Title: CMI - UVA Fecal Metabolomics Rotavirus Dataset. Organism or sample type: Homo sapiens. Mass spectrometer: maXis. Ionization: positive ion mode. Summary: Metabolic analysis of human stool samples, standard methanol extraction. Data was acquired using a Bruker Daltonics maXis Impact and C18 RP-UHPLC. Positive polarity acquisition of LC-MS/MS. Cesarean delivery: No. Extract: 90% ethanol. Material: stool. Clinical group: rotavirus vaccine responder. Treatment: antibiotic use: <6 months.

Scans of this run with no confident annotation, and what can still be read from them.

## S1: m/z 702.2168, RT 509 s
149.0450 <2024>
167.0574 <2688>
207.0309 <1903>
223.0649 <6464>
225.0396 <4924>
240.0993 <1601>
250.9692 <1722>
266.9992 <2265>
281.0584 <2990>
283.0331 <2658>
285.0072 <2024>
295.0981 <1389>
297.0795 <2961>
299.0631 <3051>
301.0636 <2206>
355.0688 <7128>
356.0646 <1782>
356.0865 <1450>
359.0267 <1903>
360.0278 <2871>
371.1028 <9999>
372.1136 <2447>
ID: Likely siloxane background ion. A better scan would help confirm this. (p = 0.93)

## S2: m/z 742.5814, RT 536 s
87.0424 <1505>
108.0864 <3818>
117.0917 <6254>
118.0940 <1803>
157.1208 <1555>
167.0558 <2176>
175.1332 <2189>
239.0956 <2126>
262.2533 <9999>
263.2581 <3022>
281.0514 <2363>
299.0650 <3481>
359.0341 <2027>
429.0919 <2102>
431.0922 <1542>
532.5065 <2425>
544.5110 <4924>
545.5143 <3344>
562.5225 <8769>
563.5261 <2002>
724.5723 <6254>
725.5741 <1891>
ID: Mass differences fit H2O to 724.5723. Low-mass fragments fit 117.0917 C6H13O2+.

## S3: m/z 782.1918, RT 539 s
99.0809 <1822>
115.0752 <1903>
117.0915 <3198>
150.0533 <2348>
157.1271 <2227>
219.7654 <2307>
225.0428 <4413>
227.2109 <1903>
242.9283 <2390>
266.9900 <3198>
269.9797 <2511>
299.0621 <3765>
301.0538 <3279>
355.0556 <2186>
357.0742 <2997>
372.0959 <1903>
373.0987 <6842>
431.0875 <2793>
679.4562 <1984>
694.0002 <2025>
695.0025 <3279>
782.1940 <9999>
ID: Low-mass fragments fit 117.0915 C6H13O2+, 99.0809 C6H11O+.

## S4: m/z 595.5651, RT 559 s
81.0308 <1216>
81.0696 <1165> <C6H9+>
83.0841 <1433>
85.0995 <1092>
97.1002 <1825>
108.0860 <2927>
117.0914 <2145> <C6H13O2+>
135.1177 <1855> <C10H15+>
149.1336 <3010> <C11H17+>
166.1277 <2237>
175.1317 <1227>
247.2432 <4411> <C18H31+>
265.2542 <8290> <C18H33O+>
266.2601 <2145>
309.3257 <1402>
310.3115 <5454>
311.2961 <9999> <C20H39O2+>
312.2975 <1670>
327.3391 <4494>
328.3394 <1268>
447.2947 <1257>
593.6046 <3144>
ID: Tentative composition C38H75O4+. (p = 0.89)

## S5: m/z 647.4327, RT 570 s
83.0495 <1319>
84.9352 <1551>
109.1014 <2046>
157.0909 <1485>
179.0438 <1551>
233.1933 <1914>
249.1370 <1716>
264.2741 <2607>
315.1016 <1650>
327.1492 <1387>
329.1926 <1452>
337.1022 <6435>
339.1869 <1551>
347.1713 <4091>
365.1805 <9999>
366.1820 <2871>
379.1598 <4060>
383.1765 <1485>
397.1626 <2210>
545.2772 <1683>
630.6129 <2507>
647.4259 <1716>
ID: Low-mass fragments fit 109.1014 C8H13+, 83.0495 C5H7O+.

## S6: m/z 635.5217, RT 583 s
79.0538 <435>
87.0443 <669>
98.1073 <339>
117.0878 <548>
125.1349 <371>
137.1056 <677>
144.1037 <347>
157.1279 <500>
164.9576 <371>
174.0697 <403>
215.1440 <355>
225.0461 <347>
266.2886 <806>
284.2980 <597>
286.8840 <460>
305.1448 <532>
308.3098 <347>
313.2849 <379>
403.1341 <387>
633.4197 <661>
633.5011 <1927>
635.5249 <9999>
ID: The ion is C37H72NaO6+. Another ion of the same compound would help confirm this.

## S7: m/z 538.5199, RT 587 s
82.0645 <376>
109.1006 <241>
123.1154 <255>
236.2343 <464>
237.1073 <262>
252.2722 <486>
264.2703 <9999> <C18H34N+>
265.2715 <1478>
281.2985 <238>
282.2764 <2351>
283.2830 <298>
300.3156 <309>
476.2998 <227>
490.4993 <277>
502.5004 <259>
520.5078 <1592> <C34H66NO2+ loss of H2O>
521.5141 <666>
ID: Likely formula C34H67NO3 ([M+H]+, ion C34H68NO3+). A better scan would help confirm this. (p = 0.82)

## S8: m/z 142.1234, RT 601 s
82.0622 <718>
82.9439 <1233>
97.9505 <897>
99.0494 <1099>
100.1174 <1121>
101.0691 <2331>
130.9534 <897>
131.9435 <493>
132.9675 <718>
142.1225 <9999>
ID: Tentative composition C8H16NO+.
